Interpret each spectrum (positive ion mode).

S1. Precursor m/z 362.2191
169.0862[100.0] = C9H13O3+
70.0655[51.0]
109.0651[44.8] = C7H9O+
123.0806[39.9]
101.0597[28.6] = C5H9O2+
183.1020[24.3] = C10H15O3+
121.1015[22.0] = C9H13+
263.1394[18.1]
97.0648[16.8] = C6H9O+
125.0600[14.3] = C7H9O2+
Assignment: Tentative composition C17H32NO7+. Eluted at 2.6 min.

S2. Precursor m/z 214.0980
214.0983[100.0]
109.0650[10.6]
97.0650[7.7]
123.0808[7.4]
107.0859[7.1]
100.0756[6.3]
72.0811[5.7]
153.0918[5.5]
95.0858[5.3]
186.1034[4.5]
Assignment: Tentative composition C12H12N3O+. Another ion of the same compound would help confirm this. Eluted at 2.6 min.

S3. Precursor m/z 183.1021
123.0807[100.0]
113.9640[92.6]
95.0856[32.2] = C7H11+ (C3H4O3 lost)
137.0963[27.6] = C9H13O+ (CH2O2 lost)
165.0917[23.6] = C10H13O2+ (H2O lost)
141.9593[23.1]
113.0598[18.6] = C6H9O2+ (C4H6O lost)
119.0856[13.1] = C9H11+ (CH2O2 + H2O lost)
101.9497[12.4]
131.9744[11.2]
Assignment: Likely formula C10H14O3 ([M+H]+, ion C10H15O3+). Eluted at 2.6 min.

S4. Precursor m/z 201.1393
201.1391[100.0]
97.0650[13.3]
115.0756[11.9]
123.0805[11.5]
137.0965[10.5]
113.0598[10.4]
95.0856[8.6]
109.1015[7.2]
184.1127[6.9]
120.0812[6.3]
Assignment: Tentative composition C13H17N2+. This scan alone may not settle the call. Eluted at 2.6 min.

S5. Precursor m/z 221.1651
181.0973[100.0]
205.1400[59.5]
177.1029[49.1] = C10H13N2O+ (C3H8 lost)
123.0804[46.7]
180.0898[41.7]
206.1180[41.0]
70.0655[37.4] = C4H8N+
72.0811[35.2] = C4H10N+
101.0598[28.5]
205.0981[28.3]
Assignment: Likely formula C13H20N2O ([M+H]+, ion C13H21N2O+). This scan alone may not settle the call. Eluted at 2.7 min.

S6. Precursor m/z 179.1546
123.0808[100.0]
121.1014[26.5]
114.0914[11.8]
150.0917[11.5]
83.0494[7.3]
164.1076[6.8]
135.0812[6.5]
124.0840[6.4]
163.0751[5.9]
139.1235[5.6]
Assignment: Composition C11H19N2+; not identified further. This scan alone may not settle the call. Some main peaks are unassigned, so the spectrum may be mixed. Eluted at 2.8 min.

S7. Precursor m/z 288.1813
169.0863[100.0] = C9H13O3+
101.0599[33.3] = C5H9O2+
127.0755[28.5] = C7H11O2+
123.0807[20.1]
97.0649[20.1] = C6H9O+
227.1286[19.6] = C12H19O4+ (C2H7NO lost)
109.0650[19.1] = C7H9O+
139.1121[15.6] = C9H15O+
167.1073[15.4] = C10H15O2+
121.1015[14.8] = C9H13+
Assignment: Likely formula C14H22O5 ([M+NH4]+, ion C14H26NO5+). Eluted at 2.8 min.

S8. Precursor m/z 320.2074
113.0599[100.0] = C6H9O2+
97.0649[51.2] = C6H9O+
123.0811[34.0]
139.0758[31.9] = C8H11O2+
99.0805[29.2] = C6H11O+
115.0755[26.5] = C6H11O2+
99.0442[26.3] = C5H7O2+
109.0649[19.7] = C7H9O+
101.0596[19.7] = C5H9O2+
125.0599[17.9] = C7H9O2+
Assignment: Tentative composition C15H30NO6+. Eluted at 2.8 min.

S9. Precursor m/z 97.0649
97.0650[100.0] = precursor
79.0544[13.2] = C6H7+ (H2O lost)
69.0704[11.3] = C5H9+ (CO lost)
69.0452[4.2]
67.0546[4.0] = C5H7+ (CH2O lost)
55.0547[3.0] = C4H7+ (C2H2O lost)
55.0183[2.7] = C3H3O+ (C3H6 lost)
80.0133[2.1]
Assignment: Likely formula C6H8O ([M+H]+, ion C6H9O+). Eluted at 2.8 min.
Candidates for C6H8O [M+H]+, with the chance of each: 2-cyclohexen-1-one, O=C1C=CCCC1, p=13%; 3-methyl-2-cyclopenten-1-one, CC1=CC(=O)CC1, p=11%; CC1=CCCC1=O, p=6%; not listed, p=70%

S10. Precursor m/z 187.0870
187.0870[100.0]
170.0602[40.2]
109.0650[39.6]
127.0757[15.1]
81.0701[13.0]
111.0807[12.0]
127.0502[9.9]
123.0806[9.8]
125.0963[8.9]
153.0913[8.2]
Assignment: Likely formula C11H10N2O ([M+H]+, ion C11H11N2O+). Eluted at 2.9 min.

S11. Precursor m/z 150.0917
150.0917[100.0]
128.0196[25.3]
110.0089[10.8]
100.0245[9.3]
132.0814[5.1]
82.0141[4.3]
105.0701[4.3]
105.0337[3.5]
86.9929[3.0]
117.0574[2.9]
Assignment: Composition C9H12NO+; not identified further. Eluted at 2.9 min.

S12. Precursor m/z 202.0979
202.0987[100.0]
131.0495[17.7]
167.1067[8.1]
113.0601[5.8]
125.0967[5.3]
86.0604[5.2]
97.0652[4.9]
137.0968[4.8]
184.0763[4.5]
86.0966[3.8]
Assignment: Low-mass fragments fit 137.0968 C9H13O+, 125.0967 C8H13O+, 97.0652 C6H9O+, 86.0966 C5H12N+, 86.0604 C4H8NO+. Eluted at 2.9 min.

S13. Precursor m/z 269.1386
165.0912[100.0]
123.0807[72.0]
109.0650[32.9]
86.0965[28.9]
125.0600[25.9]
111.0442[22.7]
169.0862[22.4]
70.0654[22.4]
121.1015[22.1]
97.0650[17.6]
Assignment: Low-mass fragments fit 125.0600 C7H9O2+, 121.1015 C9H13+, 111.0442 C6H7O2+, 109.0650 C7H9O+, 97.0650 C6H9O+, 86.0965 C5H12N+, 70.0654 C4H8N+. Possible markers: 86.0965 (leucine or isoleucine immonium), 70.0654 (proline immonium). Eluted at 2.9 min.

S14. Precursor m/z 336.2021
115.0756[100.0] = C6H11O2+
123.0807[95.7]
97.0649[87.4] = C6H9O+
101.0599[81.3] = C5H9O2+
125.0600[27.6] = C7H9O2+
109.0651[26.3] = C7H9O+
169.0862[23.7] = C9H13O3+
99.0442[22.8] = C5H7O2+
95.0857[21.0] = C7H11+
59.0497[18.6] = C3H7O+
Assignment: Likely formula C15H26O7 ([M+NH4]+, ion C15H30NO7+). Eluted at 3.0 min.

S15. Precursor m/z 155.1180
155.1181[100.0] = precursor
109.1014[19.4]
95.0856[17.9] = C7H11+ (CH4N2O lost)
97.0649[7.6] = C6H9O+ (C2H6N2 lost)
85.0398[6.8] = C3H5N2O+ (C5H10 lost)
137.0965[6.2]
67.0546[4.9] = C5H7+ (C3H8N2O lost)
99.0553[4.3] = C4H7N2O+ (C4H8 lost)
113.0961[4.3] = C7H13O+ (CH2N2 lost)
123.0805[3.6]
Assignment: Likely formula C8H14N2O ([M+H]+, ion C8H15N2O+). Eluted at 3.0 min.
Candidates for C8H14N2O [M+H]+, with the chance of each: 4-pentyl-1,3-dihydroimidazol-2-one, CCCCCc1c[nH]c(=O)[nH]1, p=13%; not listed, p=87%

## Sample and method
Organism or sample type: Homo sapiens
Mass spectrometer: Q Exactive
Material: tooth crown (enamel and dentin)
Method: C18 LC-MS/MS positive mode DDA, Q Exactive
Treatment: peroxymonosulfate bleaching
Data set: phase 3 300 human teeth samples
